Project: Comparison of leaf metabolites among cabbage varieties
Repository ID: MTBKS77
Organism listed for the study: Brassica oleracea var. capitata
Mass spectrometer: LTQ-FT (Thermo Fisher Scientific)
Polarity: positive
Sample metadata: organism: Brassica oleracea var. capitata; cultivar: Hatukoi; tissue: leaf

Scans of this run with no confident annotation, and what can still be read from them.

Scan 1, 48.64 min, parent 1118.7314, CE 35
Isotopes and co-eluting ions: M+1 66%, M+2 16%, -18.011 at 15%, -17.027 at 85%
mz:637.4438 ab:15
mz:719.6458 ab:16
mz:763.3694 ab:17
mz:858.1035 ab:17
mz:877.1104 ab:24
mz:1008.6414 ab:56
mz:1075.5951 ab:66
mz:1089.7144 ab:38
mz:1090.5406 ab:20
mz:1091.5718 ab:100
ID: Tentative composition C60H96N9O11+. Another ion of the same compound would help confirm this. Much of the strong signal is not assigned to this ion.

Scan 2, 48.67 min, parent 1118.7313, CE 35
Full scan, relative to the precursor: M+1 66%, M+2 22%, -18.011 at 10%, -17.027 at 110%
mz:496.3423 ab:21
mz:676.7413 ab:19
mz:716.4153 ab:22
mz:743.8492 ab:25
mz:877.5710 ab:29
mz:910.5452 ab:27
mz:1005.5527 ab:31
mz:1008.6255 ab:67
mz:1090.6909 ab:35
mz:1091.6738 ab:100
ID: Tentative composition C60H96N9O11+. Another ion of the same compound would help confirm this. (p = 0.83).
Peak formulas, by exact mass: 1090.6909: C58H92N9O11+ loss of C2H4

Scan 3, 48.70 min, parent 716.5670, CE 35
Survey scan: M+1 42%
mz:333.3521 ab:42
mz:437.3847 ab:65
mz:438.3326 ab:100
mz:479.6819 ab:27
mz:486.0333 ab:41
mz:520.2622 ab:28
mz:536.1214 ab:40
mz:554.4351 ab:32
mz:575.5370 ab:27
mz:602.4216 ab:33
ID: Tentative composition C40H78NO9+. This scan alone may not settle the call.

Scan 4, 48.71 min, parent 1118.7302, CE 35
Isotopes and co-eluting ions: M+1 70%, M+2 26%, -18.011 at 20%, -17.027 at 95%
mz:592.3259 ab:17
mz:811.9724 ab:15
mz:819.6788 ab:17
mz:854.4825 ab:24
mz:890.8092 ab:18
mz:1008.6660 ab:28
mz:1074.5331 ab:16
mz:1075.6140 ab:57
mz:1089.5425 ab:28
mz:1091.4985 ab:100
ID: Tentative composition C60H96N9O11+. Another ion of the same compound would help confirm this. Much of the strong signal is not assigned to this ion.

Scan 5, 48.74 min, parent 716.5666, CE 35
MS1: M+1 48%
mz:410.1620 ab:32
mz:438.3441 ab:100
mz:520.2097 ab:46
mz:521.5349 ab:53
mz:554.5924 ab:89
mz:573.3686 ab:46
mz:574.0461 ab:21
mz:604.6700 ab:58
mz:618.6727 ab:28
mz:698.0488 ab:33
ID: Tentative composition C40H78NO9+. This scan alone may not settle the call. Much of the strong signal is not assigned to this ion.

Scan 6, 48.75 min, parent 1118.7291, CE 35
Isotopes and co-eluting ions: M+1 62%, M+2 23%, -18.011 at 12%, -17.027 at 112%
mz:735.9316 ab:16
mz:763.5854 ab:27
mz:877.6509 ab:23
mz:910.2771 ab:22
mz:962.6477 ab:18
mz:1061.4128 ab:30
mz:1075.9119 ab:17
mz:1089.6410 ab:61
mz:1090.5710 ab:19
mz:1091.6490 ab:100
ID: Tentative composition C60H96N9O11+. Another ion of the same compound would help confirm this. Much of the strong signal is not assigned to this ion.

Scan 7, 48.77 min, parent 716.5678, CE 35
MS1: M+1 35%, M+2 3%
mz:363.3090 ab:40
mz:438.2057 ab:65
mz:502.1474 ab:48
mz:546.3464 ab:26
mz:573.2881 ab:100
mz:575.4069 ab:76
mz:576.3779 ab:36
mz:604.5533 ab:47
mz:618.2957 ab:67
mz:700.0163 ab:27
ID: Tentative composition C40H78NO9+. This scan alone may not settle the call. Much of the strong signal is not assigned to this ion.

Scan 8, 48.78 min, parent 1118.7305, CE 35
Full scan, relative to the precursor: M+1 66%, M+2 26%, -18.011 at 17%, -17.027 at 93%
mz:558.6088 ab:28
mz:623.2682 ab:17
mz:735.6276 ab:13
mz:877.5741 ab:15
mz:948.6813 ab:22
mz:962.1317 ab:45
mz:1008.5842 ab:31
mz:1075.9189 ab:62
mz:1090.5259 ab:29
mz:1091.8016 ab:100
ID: Tentative composition C60H96N9O11+. Another ion of the same compound would help confirm this. Much of the strong signal is not assigned to this ion.

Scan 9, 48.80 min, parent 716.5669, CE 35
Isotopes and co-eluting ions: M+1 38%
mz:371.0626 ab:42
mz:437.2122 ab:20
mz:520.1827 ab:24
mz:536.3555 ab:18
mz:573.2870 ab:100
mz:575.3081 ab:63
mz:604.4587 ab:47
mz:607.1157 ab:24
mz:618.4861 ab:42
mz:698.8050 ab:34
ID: Tentative composition C40H78NO9+. This scan alone may not settle the call. Much of the strong signal is not assigned to this ion.

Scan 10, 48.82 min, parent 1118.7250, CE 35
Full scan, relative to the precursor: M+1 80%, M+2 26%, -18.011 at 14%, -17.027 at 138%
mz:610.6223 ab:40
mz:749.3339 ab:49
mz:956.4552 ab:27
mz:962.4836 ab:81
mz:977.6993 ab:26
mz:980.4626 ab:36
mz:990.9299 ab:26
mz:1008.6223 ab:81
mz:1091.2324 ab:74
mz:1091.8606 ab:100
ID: Tentative composition C60H96N9O11+. Another ion of the same compound would help confirm this. Much of the strong signal is not assigned to this ion.

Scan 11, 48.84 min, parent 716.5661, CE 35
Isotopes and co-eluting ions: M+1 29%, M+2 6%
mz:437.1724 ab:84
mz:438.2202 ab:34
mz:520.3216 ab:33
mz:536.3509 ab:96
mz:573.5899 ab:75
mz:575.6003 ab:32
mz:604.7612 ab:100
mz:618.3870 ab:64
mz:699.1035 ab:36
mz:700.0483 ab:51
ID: Tentative composition C40H78NO9+. This scan alone may not settle the call. Much of the strong signal is not assigned to this ion.

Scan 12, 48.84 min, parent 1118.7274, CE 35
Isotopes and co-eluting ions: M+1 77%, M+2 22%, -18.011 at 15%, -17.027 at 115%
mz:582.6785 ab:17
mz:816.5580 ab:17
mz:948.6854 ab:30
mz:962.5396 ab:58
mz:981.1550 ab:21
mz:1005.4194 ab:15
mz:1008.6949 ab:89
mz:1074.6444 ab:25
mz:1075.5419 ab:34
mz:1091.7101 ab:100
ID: Tentatively Aureobasidin A, CCC(C)C1NC(=O)C2CCCN2C(=O)C(Cc2ccccc2)N(C)C(=O)C(Cc2ccccc2)NC(=O)C(C(C)C)N(C)C(=O)C(C(C)CC)OC(=O)C(C(C)(C)O)N(C)C(=O)C(CC(C)C)NC(=O)C(C(C)C)N(C)C1=O or a related isomer (C60H92N8O11, [M+NH4]+). Another ion of the same compound would help confirm this. (p = 0.52).
Peak formulas, by exact mass: 1091.7101: C59H95N8O11+ loss of HCN; 962.5396: C49H72N9O11+

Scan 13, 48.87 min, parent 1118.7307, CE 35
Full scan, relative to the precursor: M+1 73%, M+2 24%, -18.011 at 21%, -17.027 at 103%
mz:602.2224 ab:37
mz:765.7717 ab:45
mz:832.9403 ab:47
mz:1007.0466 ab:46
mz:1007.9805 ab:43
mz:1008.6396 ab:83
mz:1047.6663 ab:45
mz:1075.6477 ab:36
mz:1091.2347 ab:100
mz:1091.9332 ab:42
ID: Tentative composition C60H96N9O11+. Another ion of the same compound would help confirm this. Much of the strong signal is not assigned to this ion.

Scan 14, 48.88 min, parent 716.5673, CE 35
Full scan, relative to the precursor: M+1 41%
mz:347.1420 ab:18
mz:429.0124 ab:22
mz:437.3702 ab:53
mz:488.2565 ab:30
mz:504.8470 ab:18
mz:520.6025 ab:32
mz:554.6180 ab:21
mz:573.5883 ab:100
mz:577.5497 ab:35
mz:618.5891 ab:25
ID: Tentative composition C40H78NO9+. This scan alone may not settle the call.

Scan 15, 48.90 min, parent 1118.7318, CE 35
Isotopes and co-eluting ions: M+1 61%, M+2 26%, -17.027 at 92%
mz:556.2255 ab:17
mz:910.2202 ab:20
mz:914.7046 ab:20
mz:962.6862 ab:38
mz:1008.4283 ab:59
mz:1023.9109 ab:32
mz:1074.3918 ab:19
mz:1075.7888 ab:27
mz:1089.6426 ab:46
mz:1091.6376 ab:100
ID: Tentative composition C60H96N9O11+. Another ion of the same compound would help confirm this. Much of the strong signal is not assigned to this ion.

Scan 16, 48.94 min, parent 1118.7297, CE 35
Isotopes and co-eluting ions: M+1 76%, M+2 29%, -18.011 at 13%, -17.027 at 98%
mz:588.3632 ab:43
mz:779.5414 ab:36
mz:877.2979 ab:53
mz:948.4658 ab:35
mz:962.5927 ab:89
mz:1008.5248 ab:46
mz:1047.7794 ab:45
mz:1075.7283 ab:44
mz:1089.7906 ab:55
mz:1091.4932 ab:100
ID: Tentative composition C60H96N9O11+. Another ion of the same compound would help confirm this. Much of the strong signal is not assigned to this ion.

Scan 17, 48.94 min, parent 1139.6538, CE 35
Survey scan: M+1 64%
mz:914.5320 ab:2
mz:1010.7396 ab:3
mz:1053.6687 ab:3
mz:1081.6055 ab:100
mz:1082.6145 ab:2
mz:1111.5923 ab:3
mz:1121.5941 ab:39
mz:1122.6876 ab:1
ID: Tentatively Aureobasidin A, CCC(C)C1NC(=O)C2CCCN2C(=O)C(Cc2ccccc2)N(C)C(=O)C(Cc2ccccc2)NC(=O)C(C(C)C)N(C)C(=O)C(C(C)CC)OC(=O)C(C(C)(C)O)N(C)C(=O)C(CC(C)C)NC(=O)C(C(C)C)N(C)C1=O or a related isomer (C60H92N8O11, [M+K]+). Another ion of the same compound would help confirm this. (p = 0.54)

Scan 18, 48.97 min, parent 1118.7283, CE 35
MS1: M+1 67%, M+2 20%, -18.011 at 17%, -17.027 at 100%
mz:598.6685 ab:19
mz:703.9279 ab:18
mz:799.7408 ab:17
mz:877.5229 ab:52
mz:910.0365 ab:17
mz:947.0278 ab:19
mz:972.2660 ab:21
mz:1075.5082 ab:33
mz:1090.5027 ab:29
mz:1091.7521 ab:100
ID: Tentative composition C60H96N9O11+. Another ion of the same compound would help confirm this. Much of the strong signal is not assigned to this ion.

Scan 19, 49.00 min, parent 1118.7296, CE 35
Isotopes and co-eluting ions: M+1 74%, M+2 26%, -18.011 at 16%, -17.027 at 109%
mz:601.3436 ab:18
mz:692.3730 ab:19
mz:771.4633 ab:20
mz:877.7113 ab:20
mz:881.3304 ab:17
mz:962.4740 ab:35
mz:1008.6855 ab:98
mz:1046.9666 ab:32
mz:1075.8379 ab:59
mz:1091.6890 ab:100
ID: Tentatively Aureobasidin A, CCC(C)C1NC(=O)C2CCCN2C(=O)C(Cc2ccccc2)N(C)C(=O)C(Cc2ccccc2)NC(=O)C(C(C)C)N(C)C(=O)C(C(C)CC)OC(=O)C(C(C)(C)O)N(C)C(=O)C(CC(C)C)NC(=O)C(C(C)C)N(C)C1=O or a related isomer (C60H92N8O11, [M+NH4]+). Another ion of the same compound would help confirm this. (p = 0.50)

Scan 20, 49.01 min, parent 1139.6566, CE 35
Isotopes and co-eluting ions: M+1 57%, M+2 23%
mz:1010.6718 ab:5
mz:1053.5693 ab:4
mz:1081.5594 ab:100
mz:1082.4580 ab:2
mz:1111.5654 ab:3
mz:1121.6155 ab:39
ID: Tentative composition C60H92KN8O11+. Another ion of the same compound would help confirm this. Much of the strong signal is not assigned to this ion.

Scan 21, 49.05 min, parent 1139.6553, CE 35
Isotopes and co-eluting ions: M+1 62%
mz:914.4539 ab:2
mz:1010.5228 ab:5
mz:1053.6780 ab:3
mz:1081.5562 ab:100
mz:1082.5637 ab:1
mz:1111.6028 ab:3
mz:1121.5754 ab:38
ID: Tentative composition C60H92KN8O11+. Another ion of the same compound would help confirm this. Much of the strong signal is not assigned to this ion.

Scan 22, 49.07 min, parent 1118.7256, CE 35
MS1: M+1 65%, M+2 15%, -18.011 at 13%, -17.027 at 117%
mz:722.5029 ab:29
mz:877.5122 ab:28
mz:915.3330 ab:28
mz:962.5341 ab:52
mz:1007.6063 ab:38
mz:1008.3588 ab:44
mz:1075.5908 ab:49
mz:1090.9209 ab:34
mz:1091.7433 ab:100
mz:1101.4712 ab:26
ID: Tentative composition C60H96N9O11+. Another ion of the same compound would help confirm this. Much of the strong signal is not assigned to this ion.

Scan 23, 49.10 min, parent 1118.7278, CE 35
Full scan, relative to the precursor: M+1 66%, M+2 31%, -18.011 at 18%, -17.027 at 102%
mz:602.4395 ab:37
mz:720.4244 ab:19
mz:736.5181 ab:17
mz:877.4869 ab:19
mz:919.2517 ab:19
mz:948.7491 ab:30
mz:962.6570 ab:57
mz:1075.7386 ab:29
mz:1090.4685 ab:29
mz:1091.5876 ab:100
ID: Tentative composition C60H96N9O11+. Another ion of the same compound would help confirm this. Much of the strong signal is not assigned to this ion.

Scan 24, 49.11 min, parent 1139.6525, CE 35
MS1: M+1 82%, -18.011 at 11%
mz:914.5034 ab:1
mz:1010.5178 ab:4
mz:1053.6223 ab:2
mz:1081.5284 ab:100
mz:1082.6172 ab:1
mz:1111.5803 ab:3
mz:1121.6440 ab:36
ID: Tentative composition C60H92KN8O11+. Another ion of the same compound would help confirm this. Much of the strong signal is not assigned to this ion.

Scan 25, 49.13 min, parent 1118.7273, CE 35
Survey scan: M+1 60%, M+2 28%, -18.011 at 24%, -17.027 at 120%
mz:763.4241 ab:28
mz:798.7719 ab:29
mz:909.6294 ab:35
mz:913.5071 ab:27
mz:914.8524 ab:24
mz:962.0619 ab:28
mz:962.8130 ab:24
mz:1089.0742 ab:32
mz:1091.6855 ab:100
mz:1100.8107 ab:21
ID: Tentative composition C60H96N9O11+. Another ion of the same compound would help confirm this. Much of the strong signal is not assigned to this ion.

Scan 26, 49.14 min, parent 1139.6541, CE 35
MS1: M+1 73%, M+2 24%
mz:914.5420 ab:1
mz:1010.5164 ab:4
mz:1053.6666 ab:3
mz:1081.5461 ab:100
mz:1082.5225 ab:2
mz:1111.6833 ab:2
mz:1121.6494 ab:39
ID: Tentative composition C60H92KN8O11+. Another ion of the same compound would help confirm this. Much of the strong signal is not assigned to this ion.

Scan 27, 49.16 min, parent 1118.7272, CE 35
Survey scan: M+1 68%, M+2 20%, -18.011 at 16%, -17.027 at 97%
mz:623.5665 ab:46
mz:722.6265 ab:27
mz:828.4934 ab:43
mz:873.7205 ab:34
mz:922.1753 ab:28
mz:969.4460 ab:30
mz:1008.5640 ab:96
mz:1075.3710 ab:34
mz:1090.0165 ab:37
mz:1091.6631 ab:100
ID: Tentative composition C60H96N9O11+. Another ion of the same compound would help confirm this. Much of the strong signal is not assigned to this ion.

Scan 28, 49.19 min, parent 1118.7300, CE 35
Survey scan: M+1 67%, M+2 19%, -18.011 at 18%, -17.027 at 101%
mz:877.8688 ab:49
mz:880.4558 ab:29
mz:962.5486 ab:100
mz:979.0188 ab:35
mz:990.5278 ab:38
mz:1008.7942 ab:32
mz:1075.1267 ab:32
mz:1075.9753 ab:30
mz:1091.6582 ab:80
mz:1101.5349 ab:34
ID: Tentative composition C60H96N9O11+. Another ion of the same compound would help confirm this. Much of the strong signal is not assigned to this ion.

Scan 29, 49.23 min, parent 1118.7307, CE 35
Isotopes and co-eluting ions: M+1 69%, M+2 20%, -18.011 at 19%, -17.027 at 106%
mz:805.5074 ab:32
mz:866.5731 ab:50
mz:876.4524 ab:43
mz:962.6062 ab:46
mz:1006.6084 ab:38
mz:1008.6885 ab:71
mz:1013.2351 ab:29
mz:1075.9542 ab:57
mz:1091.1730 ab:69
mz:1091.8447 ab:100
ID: Tentative composition C60H96N9O11+. Another ion of the same compound would help confirm this. (p = 0.81).
Peak formulas, by exact mass: 876.4524: C45H62N7O11+

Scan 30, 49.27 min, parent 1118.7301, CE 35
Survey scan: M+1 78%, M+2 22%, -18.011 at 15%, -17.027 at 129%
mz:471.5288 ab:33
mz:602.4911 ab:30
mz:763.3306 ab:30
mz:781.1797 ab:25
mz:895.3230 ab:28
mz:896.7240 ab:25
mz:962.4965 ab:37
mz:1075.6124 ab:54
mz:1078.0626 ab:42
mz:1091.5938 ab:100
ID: Tentative composition C60H96N9O11+. Another ion of the same compound would help confirm this. Much of the strong signal is not assigned to this ion.

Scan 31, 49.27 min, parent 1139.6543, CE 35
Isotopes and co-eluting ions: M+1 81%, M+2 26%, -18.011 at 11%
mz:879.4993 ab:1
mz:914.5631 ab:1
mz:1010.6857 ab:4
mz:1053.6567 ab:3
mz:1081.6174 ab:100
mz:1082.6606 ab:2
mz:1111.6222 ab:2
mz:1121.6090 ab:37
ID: Tentative composition C60H92KN8O11+. Another ion of the same compound would help confirm this.

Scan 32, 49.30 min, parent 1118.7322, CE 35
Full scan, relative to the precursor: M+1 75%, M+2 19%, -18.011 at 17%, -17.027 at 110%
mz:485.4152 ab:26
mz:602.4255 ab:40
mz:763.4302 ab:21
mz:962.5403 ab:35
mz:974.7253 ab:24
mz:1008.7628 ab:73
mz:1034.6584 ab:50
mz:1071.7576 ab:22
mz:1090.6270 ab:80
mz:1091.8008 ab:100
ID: Tentative composition C60H96N9O11+. Another ion of the same compound would help confirm this. Much of the strong signal is not assigned to this ion.

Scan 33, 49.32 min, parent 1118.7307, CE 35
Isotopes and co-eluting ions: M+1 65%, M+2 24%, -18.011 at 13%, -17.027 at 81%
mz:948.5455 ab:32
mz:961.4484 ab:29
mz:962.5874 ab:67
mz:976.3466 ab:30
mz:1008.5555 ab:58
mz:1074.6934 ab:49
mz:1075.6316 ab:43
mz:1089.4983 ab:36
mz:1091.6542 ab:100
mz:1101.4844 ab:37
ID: Tentative composition C60H96N9O11+. Another ion of the same compound would help confirm this. Much of the strong signal is not assigned to this ion.

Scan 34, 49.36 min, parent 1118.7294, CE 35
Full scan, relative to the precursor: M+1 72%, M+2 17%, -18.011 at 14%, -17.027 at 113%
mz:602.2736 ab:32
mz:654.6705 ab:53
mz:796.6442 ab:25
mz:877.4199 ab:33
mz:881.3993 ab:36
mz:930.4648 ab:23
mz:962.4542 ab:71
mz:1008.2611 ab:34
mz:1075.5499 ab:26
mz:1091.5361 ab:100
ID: Tentative composition C60H96N9O11+. Another ion of the same compound would help confirm this. Much of the strong signal is not assigned to this ion.
